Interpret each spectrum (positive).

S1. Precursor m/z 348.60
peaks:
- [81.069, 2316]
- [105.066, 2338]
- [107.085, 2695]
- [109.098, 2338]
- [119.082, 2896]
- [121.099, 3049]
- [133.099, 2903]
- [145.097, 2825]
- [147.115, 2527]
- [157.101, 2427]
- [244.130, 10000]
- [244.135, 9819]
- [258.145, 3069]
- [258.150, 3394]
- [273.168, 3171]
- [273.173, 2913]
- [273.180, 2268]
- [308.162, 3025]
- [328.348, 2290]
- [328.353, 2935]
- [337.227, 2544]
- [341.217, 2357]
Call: Low-mass fragments fit 105.066 C3H9N2O2+. No confident formula. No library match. Retention time: 27.4 min.

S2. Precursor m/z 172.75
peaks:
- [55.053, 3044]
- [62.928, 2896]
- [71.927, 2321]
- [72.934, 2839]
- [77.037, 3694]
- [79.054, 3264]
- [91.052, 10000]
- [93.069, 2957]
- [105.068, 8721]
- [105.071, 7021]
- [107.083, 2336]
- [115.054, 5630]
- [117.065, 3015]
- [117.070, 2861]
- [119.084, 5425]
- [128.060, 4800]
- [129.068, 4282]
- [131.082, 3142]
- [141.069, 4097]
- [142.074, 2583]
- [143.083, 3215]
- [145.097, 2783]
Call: No confident formula. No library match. Retention time: 27.4 min.

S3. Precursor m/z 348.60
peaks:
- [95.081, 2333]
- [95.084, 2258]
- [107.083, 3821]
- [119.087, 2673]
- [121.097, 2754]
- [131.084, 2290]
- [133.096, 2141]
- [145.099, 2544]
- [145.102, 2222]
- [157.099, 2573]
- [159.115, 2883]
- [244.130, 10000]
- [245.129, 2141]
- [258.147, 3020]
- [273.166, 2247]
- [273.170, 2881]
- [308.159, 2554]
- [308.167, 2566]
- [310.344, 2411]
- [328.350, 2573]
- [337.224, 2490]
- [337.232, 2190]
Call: Low-mass fragments fit 121.097 C4H13N2O2+. No confident formula. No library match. Retention time: 27.4 min.

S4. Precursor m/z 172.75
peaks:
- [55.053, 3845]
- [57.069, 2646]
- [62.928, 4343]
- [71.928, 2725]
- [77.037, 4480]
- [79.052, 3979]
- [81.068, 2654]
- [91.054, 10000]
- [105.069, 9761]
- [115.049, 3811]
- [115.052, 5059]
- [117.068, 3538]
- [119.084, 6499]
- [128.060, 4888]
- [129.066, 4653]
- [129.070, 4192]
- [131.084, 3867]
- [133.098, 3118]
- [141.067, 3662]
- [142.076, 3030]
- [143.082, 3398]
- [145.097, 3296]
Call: No confident formula. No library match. Retention time: 27.4 min.

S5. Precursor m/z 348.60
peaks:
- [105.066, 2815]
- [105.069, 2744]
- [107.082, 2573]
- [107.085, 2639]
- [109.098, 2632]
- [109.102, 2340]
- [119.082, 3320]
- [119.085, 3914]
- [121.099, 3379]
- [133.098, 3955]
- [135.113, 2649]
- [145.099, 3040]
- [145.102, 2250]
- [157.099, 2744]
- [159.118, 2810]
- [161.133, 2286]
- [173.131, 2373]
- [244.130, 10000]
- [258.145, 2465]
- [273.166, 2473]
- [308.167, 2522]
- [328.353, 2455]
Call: Low-mass fragments fit 119.085 C9H11+, 107.082 C3H11N2O2+, 105.066 C3H9N2O2+. No confident formula. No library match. Retention time: 27.4 min.

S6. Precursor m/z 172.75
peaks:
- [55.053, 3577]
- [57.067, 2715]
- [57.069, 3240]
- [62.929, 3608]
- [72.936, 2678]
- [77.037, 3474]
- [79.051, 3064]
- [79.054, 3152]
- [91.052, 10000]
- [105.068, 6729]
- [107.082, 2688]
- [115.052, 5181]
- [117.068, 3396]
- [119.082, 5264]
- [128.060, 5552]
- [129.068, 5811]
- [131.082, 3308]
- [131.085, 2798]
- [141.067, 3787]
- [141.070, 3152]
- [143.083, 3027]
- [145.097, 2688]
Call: No confident formula. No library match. Retention time: 27.4 min.

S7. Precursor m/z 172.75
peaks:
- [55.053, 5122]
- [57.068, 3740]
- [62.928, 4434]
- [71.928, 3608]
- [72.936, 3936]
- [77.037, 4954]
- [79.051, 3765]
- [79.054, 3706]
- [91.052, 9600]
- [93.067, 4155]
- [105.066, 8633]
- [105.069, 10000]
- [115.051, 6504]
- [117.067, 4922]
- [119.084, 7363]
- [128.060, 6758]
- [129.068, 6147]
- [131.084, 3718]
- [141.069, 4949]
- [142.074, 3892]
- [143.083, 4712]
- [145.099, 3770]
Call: No confident formula. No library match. Retention time: 27.4 min.

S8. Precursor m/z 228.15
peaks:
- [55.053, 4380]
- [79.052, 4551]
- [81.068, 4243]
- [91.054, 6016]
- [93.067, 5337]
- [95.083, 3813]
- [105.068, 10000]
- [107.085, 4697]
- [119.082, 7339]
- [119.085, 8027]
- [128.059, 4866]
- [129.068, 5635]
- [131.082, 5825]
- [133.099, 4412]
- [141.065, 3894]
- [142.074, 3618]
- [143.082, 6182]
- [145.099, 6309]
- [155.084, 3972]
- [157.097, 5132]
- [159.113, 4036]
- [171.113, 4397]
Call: Low-mass fragments fit 119.085 C9H11+. No confident formula. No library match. Retention time: 27.4 min.

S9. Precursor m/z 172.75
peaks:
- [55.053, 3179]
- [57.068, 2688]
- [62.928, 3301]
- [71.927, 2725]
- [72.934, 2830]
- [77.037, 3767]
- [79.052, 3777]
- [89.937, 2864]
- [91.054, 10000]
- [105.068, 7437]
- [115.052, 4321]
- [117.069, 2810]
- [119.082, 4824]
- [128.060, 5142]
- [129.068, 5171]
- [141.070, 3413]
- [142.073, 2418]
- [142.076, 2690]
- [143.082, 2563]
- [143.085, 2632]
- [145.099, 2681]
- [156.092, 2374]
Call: No confident formula. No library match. Retention time: 27.4 min.

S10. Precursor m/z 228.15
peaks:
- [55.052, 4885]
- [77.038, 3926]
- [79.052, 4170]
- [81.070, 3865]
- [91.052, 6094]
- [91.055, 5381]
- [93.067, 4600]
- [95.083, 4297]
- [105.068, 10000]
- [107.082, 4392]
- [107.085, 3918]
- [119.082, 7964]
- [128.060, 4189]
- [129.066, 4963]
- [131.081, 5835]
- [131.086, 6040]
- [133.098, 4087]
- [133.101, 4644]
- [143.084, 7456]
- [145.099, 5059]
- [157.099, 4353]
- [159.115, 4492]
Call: Low-mass fragments fit 107.082 C3H11N2O2+, 81.070 C6H9+, 77.038 C6H5+. No confident formula. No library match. Retention time: 27.4 min.

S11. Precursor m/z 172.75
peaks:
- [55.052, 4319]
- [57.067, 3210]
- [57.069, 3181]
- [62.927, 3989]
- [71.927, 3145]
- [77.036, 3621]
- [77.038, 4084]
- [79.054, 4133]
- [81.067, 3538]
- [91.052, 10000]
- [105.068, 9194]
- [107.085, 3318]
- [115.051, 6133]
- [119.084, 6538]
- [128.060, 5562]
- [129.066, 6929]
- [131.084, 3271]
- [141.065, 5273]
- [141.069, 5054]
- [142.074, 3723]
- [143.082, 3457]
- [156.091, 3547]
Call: No confident formula. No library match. Retention time: 27.4 min.

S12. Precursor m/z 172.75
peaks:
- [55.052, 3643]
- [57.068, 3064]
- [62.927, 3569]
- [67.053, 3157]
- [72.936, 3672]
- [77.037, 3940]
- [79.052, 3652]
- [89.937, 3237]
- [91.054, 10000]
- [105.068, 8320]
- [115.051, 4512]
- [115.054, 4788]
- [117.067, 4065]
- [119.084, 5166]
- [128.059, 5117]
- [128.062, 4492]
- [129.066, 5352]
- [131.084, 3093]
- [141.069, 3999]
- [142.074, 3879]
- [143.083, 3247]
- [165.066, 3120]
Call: No confident formula. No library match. Retention time: 27.4 min.

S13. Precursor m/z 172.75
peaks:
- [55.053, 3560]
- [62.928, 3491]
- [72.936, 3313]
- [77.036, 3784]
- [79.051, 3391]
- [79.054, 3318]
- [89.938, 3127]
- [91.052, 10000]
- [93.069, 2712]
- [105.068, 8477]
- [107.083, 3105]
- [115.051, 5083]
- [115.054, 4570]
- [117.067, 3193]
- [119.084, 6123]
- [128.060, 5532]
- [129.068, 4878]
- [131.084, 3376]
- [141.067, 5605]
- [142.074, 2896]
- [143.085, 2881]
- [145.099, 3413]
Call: No confident formula. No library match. Retention time: 27.5 min.

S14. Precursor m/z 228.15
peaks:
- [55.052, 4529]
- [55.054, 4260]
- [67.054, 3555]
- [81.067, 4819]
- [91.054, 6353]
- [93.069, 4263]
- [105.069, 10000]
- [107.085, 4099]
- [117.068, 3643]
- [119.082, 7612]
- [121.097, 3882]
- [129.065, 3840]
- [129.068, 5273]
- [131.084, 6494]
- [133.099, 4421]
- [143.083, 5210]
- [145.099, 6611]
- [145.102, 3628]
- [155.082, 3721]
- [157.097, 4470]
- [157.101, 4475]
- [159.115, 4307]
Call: Low-mass fragments fit 121.097 C4H13N2O2+, 55.054 C4H7+. No confident formula. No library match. Retention time: 27.5 min.

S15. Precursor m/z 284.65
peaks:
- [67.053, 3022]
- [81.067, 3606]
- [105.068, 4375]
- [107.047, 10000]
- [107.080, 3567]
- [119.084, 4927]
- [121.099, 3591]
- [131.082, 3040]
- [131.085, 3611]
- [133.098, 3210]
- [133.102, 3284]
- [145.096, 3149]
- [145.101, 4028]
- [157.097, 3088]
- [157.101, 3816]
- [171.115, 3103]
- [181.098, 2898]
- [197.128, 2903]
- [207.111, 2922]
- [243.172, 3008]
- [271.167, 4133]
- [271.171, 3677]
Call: No confident formula. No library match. Retention time: 27.5 min.

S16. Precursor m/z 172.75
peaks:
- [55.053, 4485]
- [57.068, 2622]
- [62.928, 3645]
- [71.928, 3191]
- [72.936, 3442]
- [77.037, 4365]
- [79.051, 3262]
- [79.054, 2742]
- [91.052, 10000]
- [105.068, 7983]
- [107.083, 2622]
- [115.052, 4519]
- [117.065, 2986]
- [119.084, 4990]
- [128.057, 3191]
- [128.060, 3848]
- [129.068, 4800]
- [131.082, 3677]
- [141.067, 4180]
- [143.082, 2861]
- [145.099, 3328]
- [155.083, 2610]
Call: No confident formula. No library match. Retention time: 27.5 min.

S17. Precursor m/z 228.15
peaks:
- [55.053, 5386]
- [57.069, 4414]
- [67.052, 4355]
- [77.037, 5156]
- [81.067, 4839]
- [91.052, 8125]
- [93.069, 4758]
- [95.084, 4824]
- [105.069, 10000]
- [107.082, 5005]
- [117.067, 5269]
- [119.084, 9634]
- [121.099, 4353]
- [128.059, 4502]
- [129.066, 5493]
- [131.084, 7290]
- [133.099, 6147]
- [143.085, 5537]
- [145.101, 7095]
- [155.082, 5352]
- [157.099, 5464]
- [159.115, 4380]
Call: Low-mass fragments fit 107.082 C3H11N2O2+. No confident formula. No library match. Retention time: 27.5 min.

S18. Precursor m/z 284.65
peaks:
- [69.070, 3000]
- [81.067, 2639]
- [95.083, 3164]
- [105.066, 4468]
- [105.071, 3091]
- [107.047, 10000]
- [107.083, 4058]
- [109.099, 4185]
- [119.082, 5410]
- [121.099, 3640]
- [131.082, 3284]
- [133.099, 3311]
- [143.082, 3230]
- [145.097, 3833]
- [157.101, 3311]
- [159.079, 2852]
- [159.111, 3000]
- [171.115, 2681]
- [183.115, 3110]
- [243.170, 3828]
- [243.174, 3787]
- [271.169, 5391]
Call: Low-mass fragments fit 69.070 C5H9+. No confident formula. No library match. Retention time: 27.5 min.

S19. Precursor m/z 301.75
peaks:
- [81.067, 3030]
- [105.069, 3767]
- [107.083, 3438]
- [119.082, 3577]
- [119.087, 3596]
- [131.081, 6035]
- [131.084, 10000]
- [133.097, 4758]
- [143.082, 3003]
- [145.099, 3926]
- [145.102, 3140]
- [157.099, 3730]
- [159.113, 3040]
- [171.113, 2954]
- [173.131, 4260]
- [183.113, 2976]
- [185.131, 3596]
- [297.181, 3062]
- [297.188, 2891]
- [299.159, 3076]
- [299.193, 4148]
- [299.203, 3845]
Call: No confident formula. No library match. Retention time: 27.5 min.

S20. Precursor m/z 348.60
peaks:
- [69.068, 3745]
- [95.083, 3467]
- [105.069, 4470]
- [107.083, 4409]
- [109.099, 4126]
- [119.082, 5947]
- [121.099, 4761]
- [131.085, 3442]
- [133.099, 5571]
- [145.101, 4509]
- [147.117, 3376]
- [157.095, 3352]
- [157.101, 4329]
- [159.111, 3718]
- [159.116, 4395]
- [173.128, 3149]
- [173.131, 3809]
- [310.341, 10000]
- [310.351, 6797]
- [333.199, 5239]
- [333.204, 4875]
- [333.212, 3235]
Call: Low-mass fragments fit 147.117 C11H15+, 119.082 C4H11N2O2+. No confident formula. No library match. Retention time: 27.5 min.

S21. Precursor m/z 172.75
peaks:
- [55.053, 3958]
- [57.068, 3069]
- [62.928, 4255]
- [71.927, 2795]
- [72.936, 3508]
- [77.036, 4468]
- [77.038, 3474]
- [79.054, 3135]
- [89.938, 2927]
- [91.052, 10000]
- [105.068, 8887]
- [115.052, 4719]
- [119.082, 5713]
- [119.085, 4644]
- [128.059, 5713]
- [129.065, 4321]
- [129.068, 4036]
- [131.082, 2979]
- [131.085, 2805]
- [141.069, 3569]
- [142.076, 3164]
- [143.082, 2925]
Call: No confident formula. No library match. Retention time: 27.5 min.

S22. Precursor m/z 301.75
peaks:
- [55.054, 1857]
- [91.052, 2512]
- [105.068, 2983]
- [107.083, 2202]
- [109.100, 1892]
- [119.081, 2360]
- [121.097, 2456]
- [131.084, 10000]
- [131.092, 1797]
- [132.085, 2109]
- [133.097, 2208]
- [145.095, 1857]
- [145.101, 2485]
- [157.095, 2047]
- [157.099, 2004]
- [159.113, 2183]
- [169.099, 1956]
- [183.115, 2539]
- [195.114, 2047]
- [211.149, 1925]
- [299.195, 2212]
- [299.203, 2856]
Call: Low-mass fragments fit 55.054 C4H7+. No confident formula. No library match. Retention time: 27.5 min.

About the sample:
Study organism: Water
Run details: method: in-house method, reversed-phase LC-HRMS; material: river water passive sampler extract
